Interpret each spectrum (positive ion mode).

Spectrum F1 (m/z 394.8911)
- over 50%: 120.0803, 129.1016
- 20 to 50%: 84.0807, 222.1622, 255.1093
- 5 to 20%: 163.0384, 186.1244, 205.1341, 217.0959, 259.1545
By mass alone: 84.0807 C5H10N+. Possible markers: 84.0807 (lysine or pipecolate immonium). Elutes at 257 s.

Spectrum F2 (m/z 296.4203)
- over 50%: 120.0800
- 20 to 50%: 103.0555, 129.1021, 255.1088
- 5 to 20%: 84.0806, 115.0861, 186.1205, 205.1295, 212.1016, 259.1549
By mass alone: 84.0806 C5H10N+. Possible markers: 84.0806 (lysine or pipecolate immonium). Elutes at 257 s.

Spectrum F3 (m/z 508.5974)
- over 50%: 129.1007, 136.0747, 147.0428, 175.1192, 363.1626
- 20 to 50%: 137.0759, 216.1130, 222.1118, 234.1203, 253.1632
Unknown. Elutes at 242 s.

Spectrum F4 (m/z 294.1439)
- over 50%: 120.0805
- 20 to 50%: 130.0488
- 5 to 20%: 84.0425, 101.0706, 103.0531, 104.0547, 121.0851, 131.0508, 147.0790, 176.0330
Tentatively Phe-Gln, NC(=O)CCC(NC(=O)C(N)Cc1ccccc1)C(=O)O or a related isomer (C14H19N3O4, [M+H]+). Likely class: Carboxylic acids and derivatives. (p = 0.69). Elutes at 83 s.
Annotated peaks: 176.0330 = C9H6NO3+ (C5H14N2O lost); 147.0790 = C8H9N3+•; 130.0488 = C5H8NO3+ (C9H12N2O lost); 103.0531 = C8H7+ (C6H13N3O4 lost); 101.0706 = C4H9N2O+ (C10H11NO3 lost)
Chance of each structure for C14H19N3O4 [M+H]+: 0.69 Phe-Gln, NC(=O)CCC(NC(=O)C(N)Cc1ccccc1)C(=O)O; 0.31 other

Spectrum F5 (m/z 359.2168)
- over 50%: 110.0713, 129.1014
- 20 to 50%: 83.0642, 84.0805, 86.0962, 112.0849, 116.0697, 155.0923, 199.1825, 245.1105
By mass alone: 116.0697 C5H10NO2+, 86.0962 C5H12N+, 84.0805 C5H10N+. Possible markers: 86.0962 (leucine or isoleucine immonium), 84.0805 (lysine or pipecolate immonium). Elutes at 228 s.

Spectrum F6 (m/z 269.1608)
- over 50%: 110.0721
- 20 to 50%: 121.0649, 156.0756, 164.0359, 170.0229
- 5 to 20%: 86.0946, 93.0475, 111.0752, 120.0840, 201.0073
Ion C12H21N4O3+, likely [M+H]+ of C12H20N4O3; structure open. Elutes at 152 s.

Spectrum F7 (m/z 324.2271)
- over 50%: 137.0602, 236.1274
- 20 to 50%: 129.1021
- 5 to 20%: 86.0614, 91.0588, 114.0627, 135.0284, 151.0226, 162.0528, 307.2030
Ion C17H30N3O3+, likely [M+H]+ of C17H29N3O3; structure open. This scan alone may not settle the call. (p = 0.85). Elutes at 98 s.
Annotated peaks: 307.2030 = C17H27N2O3+ (NH3 lost); 236.1274 = C13H18NO3+ (C4H12N2 lost); 137.0602 = C8H9O2+ (C9H21N3O lost)
Chance of each structure for C17H29N3O3 [M+H]+: 0.06 COc1cc(CCC(=O)NCCCNCCCCN)ccc1O (in silico); 0.03 COc1ccc(CCC(=O)NCCCNCCCCN)cc1O (in silico); 0.03 COc1cc(CCC(=O)NCCCCNCCCN)ccc1O (in silico); 0.88 other

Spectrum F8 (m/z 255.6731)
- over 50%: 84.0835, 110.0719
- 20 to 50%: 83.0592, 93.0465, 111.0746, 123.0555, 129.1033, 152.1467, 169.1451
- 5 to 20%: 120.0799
No annotation. Elutes at 227 s.

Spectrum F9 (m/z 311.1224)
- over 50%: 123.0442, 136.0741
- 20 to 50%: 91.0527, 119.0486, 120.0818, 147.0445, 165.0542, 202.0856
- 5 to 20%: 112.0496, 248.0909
Likely Glutamyltyrosine, NC(CCC(=O)NC(Cc1ccc(O)cc1)C(=O)O)C(=O)O (C14H18N2O6, [M+H]+). Likely class: Carboxylic acids and derivatives. (p = 0.76). Elutes at 126 s.
Annotated peaks: 248.0909 = C13H14NO4+ (CH5NO2 lost); 202.0856 = C12H12NO2+ (C2H7NO4 lost); 165.0542 = C9H9O3+ from *C(Cc1ccc(O)cc1)C(=O)O; 147.0445 = C9H7O2+ (C5H12N2O4 lost); 123.0442 = C7H7O2+ (C7H12N2O4 lost); 119.0486 = C8H7O+ (C6H12N2O5 lost)
Chance of each structure for C14H18N2O6 [M+H]+: 0.76 Glutamyltyrosine, NC(CCC(=O)NC(Cc1ccc(O)cc1)C(=O)O)C(=O)O; 0.24 other

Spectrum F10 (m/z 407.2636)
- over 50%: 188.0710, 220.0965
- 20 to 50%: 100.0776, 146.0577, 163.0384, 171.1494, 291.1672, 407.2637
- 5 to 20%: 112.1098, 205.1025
Ion C21H35N4O4+, likely [M+H]+ of C21H34N4O4; structure open. This scan alone may not settle the call. (p = 0.91). Elutes at 179 s.
Annotated peaks: 407.2637 = precursor; 220.0965 = C12H14NO3+ (C9H21N3O lost); 205.1025 = C16H13+; 188.0710 = C11H10NO2+; 171.1494 = C9H19N2O+; 163.0384 = C9H7O3+

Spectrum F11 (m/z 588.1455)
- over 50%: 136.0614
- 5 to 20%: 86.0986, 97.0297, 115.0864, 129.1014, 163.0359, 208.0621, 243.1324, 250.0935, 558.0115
By mass alone: 115.0864 C5H11N2O+. Elutes at 227 s.

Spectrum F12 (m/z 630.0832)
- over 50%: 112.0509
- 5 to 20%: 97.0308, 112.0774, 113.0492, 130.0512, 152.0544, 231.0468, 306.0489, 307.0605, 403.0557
Ion C18H26N5O16P2+, likely [M+H]+ of C18H25N5O16P2; structure open. Likely class: Pyrimidine nucleotides. (p = 0.74). Elutes at 46 s.
Annotated peaks: 231.0468 = C4H11N2O9+; 152.0544 = C4H10NO5+; 112.0509 = C4H6N3O+
Chance of each structure for C18H25N5O16P2 [M+H]+: 0.32 Nc1ccn(C2OC(COP(=O)(O)OP(=O)(O)OCC3OC(n4ccc(=O)[nH]c4=O)C(O)C3O)C(O)C2O)c(=O)n1; 0.08 Nc1ccn(C2OC(COP(=O)(O)OC3C(COP(=O)(O)O)OC(n4ccc(=O)[nH]c4=O)C3O)C(O)C2O)c(=O)n1; 0.06 Nc1ccn(C2OC(COP(=O)(O)OC3C(O)C(COP(=O)(O)O)OC3n3ccc(=O)[nH]c3=O)C(O)C2O)c(=O)n1; 0.06 Nc1ccn(C2OC(COP(=O)(O)O)C(OP(=O)(O)OCC3OC(n4ccc(=O)[nH]c4=O)C(O)C3O)C2O)c(=O)n1; 0.05 Nc1ccn(C2OC(COP(=O)(O)O)C(O)C2OP(=O)(O)OCC2OC(n3ccc(=O)[nH]c3=O)C(O)C2O)c(=O)n1; 0.43 other

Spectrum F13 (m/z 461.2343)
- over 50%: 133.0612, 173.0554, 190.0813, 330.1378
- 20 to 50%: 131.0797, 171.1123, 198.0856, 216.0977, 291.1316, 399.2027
Ion C18H33N6O8+, likely [M+H]+ of C18H32N6O8; structure open. This scan alone may not settle the call. (p = 0.93). Elutes at 95 s.
Annotated peaks: 216.0977 = C8H14N3O4+; 190.0813 = C6H12N3O4+; 173.0554 = C6H9N2O4+; 171.1123 = C8H15N2O2+; 133.0612 = C4H9N2O3+

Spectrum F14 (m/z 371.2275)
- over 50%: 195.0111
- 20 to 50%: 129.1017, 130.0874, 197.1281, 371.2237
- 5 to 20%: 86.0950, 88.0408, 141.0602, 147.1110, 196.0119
Best ion formula, uncertain: C17H31N4O5+. This spectrum alone may not be enough to confirm it. Elutes at 202 s.

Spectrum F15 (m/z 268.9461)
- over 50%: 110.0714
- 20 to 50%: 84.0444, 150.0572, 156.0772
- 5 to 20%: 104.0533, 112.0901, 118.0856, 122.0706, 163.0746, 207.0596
Unknown. Elutes at 22 s.

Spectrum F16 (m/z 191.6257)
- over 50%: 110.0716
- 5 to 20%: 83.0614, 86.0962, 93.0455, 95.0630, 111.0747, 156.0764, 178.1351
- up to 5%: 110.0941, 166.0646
Not annotated. Elutes at 152 s.

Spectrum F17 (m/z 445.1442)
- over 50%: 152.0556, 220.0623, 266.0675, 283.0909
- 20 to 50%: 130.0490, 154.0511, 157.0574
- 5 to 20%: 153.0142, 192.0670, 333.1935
Mass differences fit C6H10O5 to 283.0909. Elutes at 100 s.

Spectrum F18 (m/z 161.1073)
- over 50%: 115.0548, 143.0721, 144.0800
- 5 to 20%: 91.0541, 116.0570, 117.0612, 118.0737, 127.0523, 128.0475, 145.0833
Likely Tryptamine, NCCc1c[nH]c2ccccc12 (C10H12N2, [M+H]+). Likely class: Indoles and derivatives. (p = 0.79). Elutes at 208 s.
Annotated peaks: 144.0800 = C10H10N+ (NH3 lost); 143.0721 = C10H9N+•; 115.0548 = C9H7+ (CH6N2 lost); 91.0541 = C7H7+ (C3H6N2 lost)
Chance of each structure for C10H12N2 [M+H]+: 0.79 Tryptamine, NCCc1c[nH]c2ccccc12; 0.21 other

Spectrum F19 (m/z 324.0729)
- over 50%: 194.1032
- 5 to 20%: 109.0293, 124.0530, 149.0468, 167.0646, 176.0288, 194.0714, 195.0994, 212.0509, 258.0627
By mass alone: 109.0293 C6H5O2+. Elutes at 181 s.

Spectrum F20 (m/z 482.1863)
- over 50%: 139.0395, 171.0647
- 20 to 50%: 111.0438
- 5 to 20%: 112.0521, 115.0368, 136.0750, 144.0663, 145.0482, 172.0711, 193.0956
Ion C19H32NO13+, likely [M+NH4]+ of C19H28O13; structure open. This scan alone may not settle the call. (p = 0.88). Elutes at 227 s.
Annotated peaks: 171.0647 = C8H11O4+; 139.0395 = C7H7O3+; 111.0438 = C6H7O2+

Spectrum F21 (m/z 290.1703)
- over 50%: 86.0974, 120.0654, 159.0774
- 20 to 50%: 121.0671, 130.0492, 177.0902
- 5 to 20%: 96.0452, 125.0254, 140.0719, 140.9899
Ranked ion formulas (unconfirmed): C12H24N3O5+ (score 0.15, explains 56%). By mass alone: 96.0452 C5H6NO+, 86.0974 C5H12N+. Possible markers: 86.0974 (leucine or isoleucine immonium). Elutes at 115 s.

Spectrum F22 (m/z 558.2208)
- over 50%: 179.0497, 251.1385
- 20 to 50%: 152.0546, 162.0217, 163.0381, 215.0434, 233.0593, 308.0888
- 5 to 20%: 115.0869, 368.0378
Ranked ion formulas (unconfirmed): C29H31F3N3O5+ (score 0.29, explains 96%); C29H33N3NaO7+ (score 0.09, explains 92%). By mass alone: 115.0869 C5H11N2O+. Elutes at 54 s.

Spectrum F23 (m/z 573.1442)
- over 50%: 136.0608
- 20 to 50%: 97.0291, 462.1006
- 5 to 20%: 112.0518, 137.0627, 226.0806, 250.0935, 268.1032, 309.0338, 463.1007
Tentatively Nc1ccn(C2OC(CO)C(O)C2OP(=O)(O)OCC2OC(n3cnc4c(N)ncnc43)C(O)C2O)c(=O)n1 or a related isomer (C19H25N8O11P, [M+H]+). Likely class: Pyrimidine nucleotides. (p = 0.53). Elutes at 145 s.
Annotated peaks: 97.0291 = C5H5O2+
Chance of each structure for C19H25N8O11P [M+H]+: 0.17 Nc1ccn(C2OC(COP(=O)(O)OC3C(CO)OC(n4cnc5c(N)ncnc54)C3O)C(O)C2O)c(=O)n1; 0.15 Nc1ccn(C2OC(COP(=O)(O)OC3C(O)C(CO)OC3n3cnc4c(N)ncnc43)C(O)C2O)c(=O)n1; 0.13 Nc1ccn(C2OC(CO)C(O)C2OP(=O)(O)OCC2OC(n3cnc4c(N)ncnc43)C(O)C2O)c(=O)n1; 0.05 CpA, Nc1ccn(C2OC(CO)C(OP(=O)(O)OCC3OC(n4cnc5c(N)ncnc54)C(O)C3O)C2O)c(=O)n1; 0.50 other

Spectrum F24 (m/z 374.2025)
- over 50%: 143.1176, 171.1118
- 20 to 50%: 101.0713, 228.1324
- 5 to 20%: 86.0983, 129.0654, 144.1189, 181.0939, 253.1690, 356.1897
Best ion formula, uncertain: C15H28N5O6+. (p = 0.57). Elutes at 144 s.
Annotated peaks: 181.0939 = C4H13N4O4+ (C11H15NO2 lost); 171.1118 = C8H15N2O2+; 143.1176 = C7H15N2O+; 129.0654 = C5H9N2O2+; 101.0713 = C4H9N2O+

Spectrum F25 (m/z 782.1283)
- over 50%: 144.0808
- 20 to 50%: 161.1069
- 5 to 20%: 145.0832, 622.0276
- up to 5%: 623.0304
By mass alone: 161.1069 C10H13N2+, 144.0808 C10H10N+. Elutes at 208 s.

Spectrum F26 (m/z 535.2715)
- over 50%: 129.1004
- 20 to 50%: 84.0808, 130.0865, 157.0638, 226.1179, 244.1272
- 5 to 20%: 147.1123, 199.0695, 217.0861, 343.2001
By mass alone: 147.1123 C6H15N2O2+, 84.0808 C5H10N+. Possible markers: 84.0808 (lysine or pipecolate immonium). Elutes at 225 s.

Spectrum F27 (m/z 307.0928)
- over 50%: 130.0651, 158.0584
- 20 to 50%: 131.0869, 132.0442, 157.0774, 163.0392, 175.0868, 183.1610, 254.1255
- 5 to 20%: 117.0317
By mass alone: 130.0651 C9H8N+. Possible markers: 130.0651 (indole methylene). Elutes at 255 s.

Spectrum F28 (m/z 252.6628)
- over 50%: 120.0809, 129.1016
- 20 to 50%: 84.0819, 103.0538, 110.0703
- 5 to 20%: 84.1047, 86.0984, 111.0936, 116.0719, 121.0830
No confident match or formula. Elutes at 255 s.

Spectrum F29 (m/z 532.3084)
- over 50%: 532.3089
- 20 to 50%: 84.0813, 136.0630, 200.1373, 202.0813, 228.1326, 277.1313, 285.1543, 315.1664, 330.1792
Best ion formula, uncertain: C22H42N7O8+. This scan alone may not settle the call. (p = 0.66). Elutes at 63 s.
Annotated peaks: 532.3089 = precursor; 315.1664 = C13H23N4O5+; 202.0813 = C7H12N3O4+; 136.0630 = C7H8N2O+•; 84.0813 = C5H10N+

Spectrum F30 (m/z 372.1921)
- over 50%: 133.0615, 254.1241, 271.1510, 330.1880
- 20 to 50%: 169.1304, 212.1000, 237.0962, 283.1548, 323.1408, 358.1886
Best ion formula, uncertain: C20H26N3O4+. Elutes at 112 s.

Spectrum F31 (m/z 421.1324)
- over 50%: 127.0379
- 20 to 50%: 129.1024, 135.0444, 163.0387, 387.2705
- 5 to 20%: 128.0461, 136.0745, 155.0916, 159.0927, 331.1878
No annotation. Elutes at 220 s.

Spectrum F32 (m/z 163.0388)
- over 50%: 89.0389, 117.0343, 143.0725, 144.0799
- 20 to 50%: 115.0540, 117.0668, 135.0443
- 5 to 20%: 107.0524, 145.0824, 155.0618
Best ion formula, uncertain: C9H7O3+. Much of the strong signal is not assigned to this ion. Elutes at 210 s.

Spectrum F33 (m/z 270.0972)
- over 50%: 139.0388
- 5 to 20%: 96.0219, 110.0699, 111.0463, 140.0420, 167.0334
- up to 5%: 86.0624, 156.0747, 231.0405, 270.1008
Best ion formula, uncertain: C12H16NO6+. (p = 0.79). Elutes at 137 s.
Annotated peaks: 167.0334 = C8H7O4+ (C4H9NO2 lost); 139.0388 = C7H7O3+ (C5H9NO3 lost)

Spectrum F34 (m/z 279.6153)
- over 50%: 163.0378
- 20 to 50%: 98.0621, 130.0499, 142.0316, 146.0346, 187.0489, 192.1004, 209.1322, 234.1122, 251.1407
Unassigned. Elutes at 54 s.

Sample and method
Species: Solanum tuberosum
MS platform: maXis Impact
Study design: Metabolites of potato tubers were profiled by C18 LC-MS/MS in positive mode. Six potato types with white, red or purple flesh were compared after six processing methods (raw, baked, fried, chipped, microwaved, steamed), with three replicates each.
Method: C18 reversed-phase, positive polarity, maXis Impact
Flesh color: Purple
Treatment: Baked
Material: potato tuber
Strain: Purple Majesty
Project: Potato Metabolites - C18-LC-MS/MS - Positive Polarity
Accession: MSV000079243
